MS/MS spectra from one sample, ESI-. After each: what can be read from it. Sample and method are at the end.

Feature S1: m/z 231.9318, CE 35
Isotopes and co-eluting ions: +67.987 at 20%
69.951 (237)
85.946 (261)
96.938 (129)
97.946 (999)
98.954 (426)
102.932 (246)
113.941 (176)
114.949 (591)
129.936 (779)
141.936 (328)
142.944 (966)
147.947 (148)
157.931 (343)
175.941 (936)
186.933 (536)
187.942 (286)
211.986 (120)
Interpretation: Reads as inorganic or metal-containing ion. Confidence 0.80. Elutes at 10.5 min.

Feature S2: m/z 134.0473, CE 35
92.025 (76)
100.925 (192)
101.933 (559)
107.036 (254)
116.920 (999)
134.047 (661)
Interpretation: Ion formula C5H4N5-; adduct and structure open. Much of the strong signal is not assigned to this ion. The spectrum may be mixed. Elutes at 10.5 min.

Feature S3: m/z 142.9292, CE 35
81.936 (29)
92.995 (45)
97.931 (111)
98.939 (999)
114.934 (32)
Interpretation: Reads as inorganic or metal-containing ion. This scan alone may not settle the call. Confidence 0.78. Elutes at 10.5 min.

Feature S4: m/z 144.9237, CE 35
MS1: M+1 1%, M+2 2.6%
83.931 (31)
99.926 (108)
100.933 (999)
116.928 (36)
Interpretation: Reads as inorganic or metal-containing ion. Confidence 0.80. Elutes at 10.5 min.

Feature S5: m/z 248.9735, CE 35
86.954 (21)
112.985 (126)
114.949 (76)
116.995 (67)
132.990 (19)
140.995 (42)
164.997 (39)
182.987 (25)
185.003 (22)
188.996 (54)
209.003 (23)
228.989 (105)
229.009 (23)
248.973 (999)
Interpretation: Reads as inorganic or metal-containing ion. This scan alone may not settle the call. Confidence 0.78. Elutes at 10.5 min.

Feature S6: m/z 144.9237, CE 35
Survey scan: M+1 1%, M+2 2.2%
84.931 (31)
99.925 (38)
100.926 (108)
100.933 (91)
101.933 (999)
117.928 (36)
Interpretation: Reads as inorganic or metal-containing ion. Confidence 0.80. Elutes at 10.5 min.

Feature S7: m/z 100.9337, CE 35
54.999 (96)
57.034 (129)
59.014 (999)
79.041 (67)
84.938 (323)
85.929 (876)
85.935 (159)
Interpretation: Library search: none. No confident formula. Elutes at 10.5 min.

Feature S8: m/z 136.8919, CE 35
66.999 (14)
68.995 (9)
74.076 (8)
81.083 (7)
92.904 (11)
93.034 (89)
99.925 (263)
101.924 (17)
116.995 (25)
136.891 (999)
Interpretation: Reads as inorganic or metal-containing ion. This scan alone may not settle the call. Confidence 0.78. Elutes at 10.5 min.

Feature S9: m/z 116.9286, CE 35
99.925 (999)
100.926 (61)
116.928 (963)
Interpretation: Reads as inorganic or metal-containing ion. This scan alone may not settle the call. Confidence 0.78. Elutes at 10.5 min.

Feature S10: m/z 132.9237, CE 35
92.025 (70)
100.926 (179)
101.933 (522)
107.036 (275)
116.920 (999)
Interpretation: Reads as inorganic or metal-containing ion. Confidence 0.80. Elutes at 10.5 min.

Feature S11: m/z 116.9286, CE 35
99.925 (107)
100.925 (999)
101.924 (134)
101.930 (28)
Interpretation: Reads as inorganic or metal-containing ion. Confidence 0.80. Elutes at 10.5 min.

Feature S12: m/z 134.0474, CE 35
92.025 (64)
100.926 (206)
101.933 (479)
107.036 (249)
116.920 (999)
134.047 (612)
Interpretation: Ion formula C5H4N5-; adduct and structure open. Much of the strong signal is not assigned to this ion. The spectrum may be mixed. Elutes at 10.5 min.

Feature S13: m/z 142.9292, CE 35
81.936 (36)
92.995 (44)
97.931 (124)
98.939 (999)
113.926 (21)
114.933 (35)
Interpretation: Reads as inorganic or metal-containing ion. This scan alone may not settle the call. Confidence 0.78. Elutes at 10.5 min.

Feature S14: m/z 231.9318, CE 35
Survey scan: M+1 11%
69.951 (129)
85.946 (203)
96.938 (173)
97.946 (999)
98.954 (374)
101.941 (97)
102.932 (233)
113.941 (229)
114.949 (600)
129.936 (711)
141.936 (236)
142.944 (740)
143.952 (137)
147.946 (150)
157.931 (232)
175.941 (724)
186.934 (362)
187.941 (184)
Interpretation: Reads as inorganic or metal-containing ion. Confidence 0.80. Elutes at 10.5 min.

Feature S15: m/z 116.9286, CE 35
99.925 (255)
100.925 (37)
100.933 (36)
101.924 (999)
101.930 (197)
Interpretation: Reads as inorganic or metal-containing ion. Confidence 0.80. Elutes at 10.5 min.

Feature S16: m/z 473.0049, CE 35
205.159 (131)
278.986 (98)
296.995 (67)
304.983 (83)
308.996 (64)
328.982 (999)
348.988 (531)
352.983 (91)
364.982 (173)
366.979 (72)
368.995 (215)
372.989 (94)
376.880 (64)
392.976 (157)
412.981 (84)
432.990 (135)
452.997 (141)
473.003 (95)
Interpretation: Reads as metal adduct ion. Confidence 0.57. The spectrum may be mixed. Elutes at 10.5 min.

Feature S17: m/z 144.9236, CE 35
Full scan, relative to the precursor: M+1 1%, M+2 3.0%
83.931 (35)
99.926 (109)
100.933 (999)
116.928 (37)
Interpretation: Reads as inorganic or metal-containing ion. Confidence 0.80. Elutes at 10.5 min.

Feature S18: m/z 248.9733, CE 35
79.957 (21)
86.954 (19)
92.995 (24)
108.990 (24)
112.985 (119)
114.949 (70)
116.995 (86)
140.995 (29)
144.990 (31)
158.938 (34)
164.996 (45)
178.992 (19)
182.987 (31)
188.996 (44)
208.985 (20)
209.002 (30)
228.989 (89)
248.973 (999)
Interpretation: Reads as inorganic or metal-containing ion. This scan alone may not settle the call. Confidence 0.78. Elutes at 10.5 min.

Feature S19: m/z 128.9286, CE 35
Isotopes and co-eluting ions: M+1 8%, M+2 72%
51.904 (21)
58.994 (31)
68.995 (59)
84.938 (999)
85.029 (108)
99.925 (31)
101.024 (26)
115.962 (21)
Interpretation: Reads as inorganic or metal-containing ion. Confidence 0.80. Elutes at 10.5 min.

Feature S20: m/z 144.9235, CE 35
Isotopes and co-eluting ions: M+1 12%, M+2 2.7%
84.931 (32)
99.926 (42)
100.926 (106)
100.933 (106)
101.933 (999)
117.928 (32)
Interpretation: Reads as inorganic or metal-containing ion. Confidence 0.80. Elutes at 10.5 min.

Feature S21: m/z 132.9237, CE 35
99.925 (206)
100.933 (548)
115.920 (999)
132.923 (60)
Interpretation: Reads as inorganic or metal-containing ion. Confidence 0.80. Elutes at 10.6 min.

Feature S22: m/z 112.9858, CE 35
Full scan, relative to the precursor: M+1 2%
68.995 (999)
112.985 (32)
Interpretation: Likely Trifluoroacetic acid, O=C(O)C(F)(F)F (C2HF3O2, [M-H]-). Likely class: Carboxylic acids and derivatives. This scan alone may not settle the call. Confidence 0.77. Elutes at 10.6 min.
Candidates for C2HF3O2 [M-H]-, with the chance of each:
Trifluoroacetic acid, O=C(O)C(F)(F)F (0.77)
something else (0.23)
Assigned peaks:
112.985 = precursor
68.995 = CF3-

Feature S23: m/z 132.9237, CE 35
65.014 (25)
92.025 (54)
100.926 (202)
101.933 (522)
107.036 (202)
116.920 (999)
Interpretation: Reads as inorganic or metal-containing ion. Confidence 0.80. Elutes at 10.6 min.

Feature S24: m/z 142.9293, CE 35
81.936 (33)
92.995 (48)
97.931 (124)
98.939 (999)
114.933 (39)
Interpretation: Reads as inorganic or metal-containing ion. This scan alone may not settle the call. Confidence 0.76. Elutes at 10.6 min.

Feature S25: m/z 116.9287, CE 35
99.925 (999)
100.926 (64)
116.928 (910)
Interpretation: Reads as inorganic or metal-containing ion. This scan alone may not settle the call. Confidence 0.78. Elutes at 10.6 min.

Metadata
Species: Homo sapiens
Mass spectrometer: Thermo Orbitrap Fusion Lumos Tribrid
Preparation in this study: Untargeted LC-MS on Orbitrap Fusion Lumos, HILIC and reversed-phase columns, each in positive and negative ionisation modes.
Method: reversed-phase negative mode
Material: pre-infusion CD19 CAR-T cells
Clinical group: leukemia
Run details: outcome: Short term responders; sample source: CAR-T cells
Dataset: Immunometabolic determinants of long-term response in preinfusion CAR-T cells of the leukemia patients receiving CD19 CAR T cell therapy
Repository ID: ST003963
